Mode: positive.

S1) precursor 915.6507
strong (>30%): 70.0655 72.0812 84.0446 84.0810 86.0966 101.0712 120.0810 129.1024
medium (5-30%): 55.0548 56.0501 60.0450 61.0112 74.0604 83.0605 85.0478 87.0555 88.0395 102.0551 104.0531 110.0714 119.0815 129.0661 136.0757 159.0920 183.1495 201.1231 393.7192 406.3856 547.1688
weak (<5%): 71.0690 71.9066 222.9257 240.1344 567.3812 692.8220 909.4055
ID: Fragments with one fitting formula: 159.0920 C10H11N2+, 136.0757 C8H10NO+, 129.1024 C6H13N2O+, 129.0661 C5H9N2O2+, 120.0810 C8H10N+, 119.0815 C4H11N2O2+, 110.0714 C5H8N3+, 102.0551 C4H8NO2+, 101.0712 C4H9N2O+, 88.0395 C3H6NO2+, 87.0555 C3H7N2O+, 86.0966 C5H12N+, 84.0810 C5H10N+, 84.0446 C4H6NO+, 83.0605 C4H7N2+, 74.0604 C3H8NO+, 72.0812 C4H10N+, 70.0655 C4H8N+, 60.0450 C2H6NO+. Often a marker: 120.0810 (phenylalanine immonium), 110.0714 (histidine immonium), 86.0966 (leucine or isoleucine immonium); isomers are possible. Formula: undetermined. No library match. It comes off at 4.2 min.

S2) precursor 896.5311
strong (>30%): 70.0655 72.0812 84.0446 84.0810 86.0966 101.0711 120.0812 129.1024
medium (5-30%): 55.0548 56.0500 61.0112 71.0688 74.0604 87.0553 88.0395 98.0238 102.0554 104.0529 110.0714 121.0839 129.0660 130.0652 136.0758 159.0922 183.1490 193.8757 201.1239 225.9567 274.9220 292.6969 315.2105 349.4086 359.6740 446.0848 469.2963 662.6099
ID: Fragments with one fitting formula: 159.0922 C10H11N2+, 136.0758 C8H10NO+, 130.0652 C9H8N+, 129.1024 C6H13N2O+, 129.0660 C5H9N2O2+, 120.0812 C8H10N+, 110.0714 C5H8N3+, 102.0554 C4H8NO2+, 101.0711 C4H9N2O+, 98.0238 C4H4NO2+, 88.0395 C3H6NO2+, 87.0553 C3H7N2O+, 86.0966 C5H12N+, 84.0810 C5H10N+, 84.0446 C4H6NO+, 74.0604 C3H8NO+, 72.0812 C4H10N+, 70.0655 C4H8N+, 56.0500 C3H6N+. Often a marker: 120.0812 (phenylalanine immonium), 110.0714 (histidine immonium), 86.0966 (leucine or isoleucine immonium); isomers are possible. Formula: undetermined. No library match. It comes off at 4.3 min.

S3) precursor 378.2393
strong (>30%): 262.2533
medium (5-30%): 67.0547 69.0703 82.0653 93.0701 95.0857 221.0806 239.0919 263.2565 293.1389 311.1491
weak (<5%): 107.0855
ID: Ion formula C18H37NO5P+; adduct and structure open. Much of the strong signal is not assigned to this ion. It comes off at 4.3 min.

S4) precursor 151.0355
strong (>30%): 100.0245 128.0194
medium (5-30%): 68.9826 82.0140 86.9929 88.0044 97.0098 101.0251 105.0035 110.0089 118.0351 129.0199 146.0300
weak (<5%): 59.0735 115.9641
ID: Probably not a sample metabolite as such: magnesium adduct ion, MgC5H7N2O2+. (p = 0.79). It comes off at 4.6 min.

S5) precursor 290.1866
strong (>30%): 57.0704 [C4H9+] 206.1293 [C11H16N3O+] 290.1866 [precursor]
weak (<5%): 123.0555 [C6H7N2O+] 207.1331 226.8976
ID: Likely formula C16H23N3O2 ([M+H]+, ion C16H24N3O2+). (p = 0.73). It comes off at 4.8 min.

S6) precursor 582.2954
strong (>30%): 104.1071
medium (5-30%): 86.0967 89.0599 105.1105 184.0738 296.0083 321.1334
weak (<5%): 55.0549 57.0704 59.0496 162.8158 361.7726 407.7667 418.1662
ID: Fragments with one fitting formula: 104.1071 C5H14NO+, 89.0599 C4H9O2+, 86.0967 C5H12N+. Often a marker: 104.1071 (choline), 89.0599 (polyethylene glycol unit); isomers are possible. Formula: undetermined. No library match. It comes off at 5.0 min.

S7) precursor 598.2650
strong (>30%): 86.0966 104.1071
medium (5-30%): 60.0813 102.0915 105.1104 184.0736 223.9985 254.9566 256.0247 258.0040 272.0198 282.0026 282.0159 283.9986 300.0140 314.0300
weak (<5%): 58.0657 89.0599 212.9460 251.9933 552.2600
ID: Fragments with one fitting formula: 104.1071 C5H14NO+, 102.0915 C5H12NO+, 86.0966 C5H12N+, 60.0813 C3H10N+. Often a marker: 104.1071 (choline); isomers are possible. Formula: undetermined. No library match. It comes off at 5.1 min.

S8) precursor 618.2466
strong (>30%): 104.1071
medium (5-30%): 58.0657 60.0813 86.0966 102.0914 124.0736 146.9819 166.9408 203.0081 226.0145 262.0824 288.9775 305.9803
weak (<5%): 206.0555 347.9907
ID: Fragments with one fitting formula: 104.1071 C5H14NO+, 102.0914 C5H12NO+, 86.0966 C5H12N+, 60.0813 C3H10N+, 58.0657 C3H8N+. Often a marker: 104.1071 (choline); isomers are possible. Formula: undetermined. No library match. It comes off at 5.1 min.

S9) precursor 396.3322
strong (>30%): 89.0599 [C4H9O2+] 133.0861 [C6H13O3+]
medium (5-30%): 57.0704 [C4H9+] 71.0859 [C5H11+] 85.1014 [C6H13+] 239.1494 [C10H23O6+] 379.3057 [C20H43O6+]
weak (<5%): 90.0632 177.1124 [C8H17O4+] 229.2165
ID: Tentatively 2-[2-[2-[2-(2-decoxyethoxy)ethoxy]ethoxy]ethoxy]ethanol, CCCCCCCCCCOCCOCCOCCOCCOCCO or a related isomer (C20H42O6, [M+NH4]+). Likely class: Organooxygen compounds. (p = 0.52). It comes off at 5.3 min.
Structure candidates for C20H42O6 [M+NH4]+, most likely first: 52% 2-[2-[2-[2-(2-decoxyethoxy)ethoxy]ethoxy]ethoxy]ethanol, CCCCCCCCCCOCCOCCOCCOCCOCCO; 6% CCCCC(C)CCCCOCCOCCOCCOCCOCCO; 5% CCCCCCC(C)CCOCCOCCOCCOCCOCCO; 4% CC(C)CCCCCCCOCCOCCOCCOCCOCCO; 4% CCCCCC(C)CCCOCCOCCOCCOCCOCCO; 29% not listed

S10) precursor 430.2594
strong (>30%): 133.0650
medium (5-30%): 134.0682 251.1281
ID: Tentative formulas, best first: C25H36NO5+ (73% of fragment height). If C25H36NO5+: peaks explained: 251.1281 C14H19O4+, 133.0650 C9H9O+. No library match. It comes off at 5.3 min.

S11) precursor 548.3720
strong (>30%): 86.0966 [C5H12N+] 104.1071 [C5H14NO+] 146.9820 184.0735 [C5H15NO4P+]
medium (5-30%): 57.0705 [C4H9+] 60.0813 [C3H10N+] 71.0859 [C5H11+] 95.0856 [C7H11+] 125.0000 [C2H6O4P+] 342.3083 488.2828
weak (<5%): 91.8929 105.1106 242.8589
ID: A weak lead: LPC 20:2, C28H54NO7P, [M+H]+. This scan alone may not settle the call. (p = 0.69). It comes off at 5.4 min.

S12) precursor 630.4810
strong (>30%): 89.0599 [C4H9O2+] 133.0862 [C6H13O3+]
medium (5-30%): 57.0704 [C4H9+] 59.0497 [C3H7O+] 71.0859 [C5H11+] 85.1014 [C6H13+] 87.0442 [C4H7O2+] 90.0631 98.0678 117.0915 [C6H13O2+] 177.1120 [C8H17O4+] 361.2929
ID: Tentatively CCCCCCCCCCCOCCOCCOCCOCCOCCOCCOCCOCCOCCOCCO or a related isomer (C31H64O11, [M+NH4]+). Likely class: Organooxygen compounds. (p = 0.59). It comes off at 5.5 min.
Structure candidates for C31H64O11 [M+NH4]+, most likely first: 59% CCCCCCCCCCCOCCOCCOCCOCCOCCOCCOCCOCCOCCOCCO; 41% not listed

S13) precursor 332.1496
strong (>30%): 149.0600 [C9H9O2+]
medium (5-30%): 105.0337 [C7H5O+] 150.0633
ID: [M+NH4]+ of C18H18O5; probably Diethylene glycol dibenzoate, O=C(OCCOCCOC(=O)c1ccccc1)c1ccccc1 or a near isomer. Likely class: Benzene and substituted derivatives. (p = 0.89). It comes off at 5.6 min.
Structure candidates for C18H18O5 [M+NH4]+, most likely first: 49% Diethylene glycol dibenzoate, O=C(OCCOCCOC(=O)c1ccccc1)c1ccccc1; 51% not listed

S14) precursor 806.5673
strong (>30%): 86.0966 [C5H12N+] 146.9819 [C2H5NaO4P+] 184.0735
medium (5-30%): 81.0701 [C6H9+]
weak (<5%): 95.0857 [C7H11+] 125.0000
ID: Best ion formula, uncertain: C44H82NNaO8P+. Likely class: Glycerophospholipids. (p = 0.60). It comes off at 6.2 min.

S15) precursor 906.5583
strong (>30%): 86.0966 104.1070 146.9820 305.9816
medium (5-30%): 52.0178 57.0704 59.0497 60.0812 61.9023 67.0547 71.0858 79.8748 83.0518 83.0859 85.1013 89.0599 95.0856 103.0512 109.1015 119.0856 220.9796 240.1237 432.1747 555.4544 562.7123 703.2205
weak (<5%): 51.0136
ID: Fragments with one fitting formula: 119.0856 C9H11+, 109.1015 C8H13+, 104.1070 C5H14NO+, 95.0856 C7H11+, 89.0599 C4H9O2+, 86.0966 C5H12N+, 85.1013 C6H13+, 83.0859 C6H11+, 71.0858 C5H11+, 67.0547 C5H7+, 60.0812 C3H10N+, 57.0704 C4H9+, 52.0178 C3H2N+. Often a marker: 104.1070 (choline), 86.0966 (leucine or isoleucine immonium); isomers are possible. Formula: undetermined. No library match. It comes off at 6.7 min.

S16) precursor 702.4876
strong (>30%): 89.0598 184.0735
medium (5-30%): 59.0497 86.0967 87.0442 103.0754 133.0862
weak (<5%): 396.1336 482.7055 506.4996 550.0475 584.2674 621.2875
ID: Fragments with one fitting formula: 133.0862 C6H13O3+, 103.0754 C5H11O2+, 89.0598 C4H9O2+, 87.0442 C4H7O2+, 86.0967 C5H12N+, 59.0497 C3H7O+. Often a marker: 133.0862 (polyethylene glycol unit), 89.0598 (polyethylene glycol unit); isomers are possible. Formula: undetermined. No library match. It comes off at 6.8 min.

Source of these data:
Organism or sample type: Mus musculus
Instrument: Q Exactive
Preparation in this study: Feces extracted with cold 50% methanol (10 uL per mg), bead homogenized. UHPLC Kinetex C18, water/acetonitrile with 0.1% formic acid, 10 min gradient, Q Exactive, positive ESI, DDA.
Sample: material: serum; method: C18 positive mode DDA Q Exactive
Study: Maternal Infant Mouse Antibiotics
Tags: antibiotics, milk
Repository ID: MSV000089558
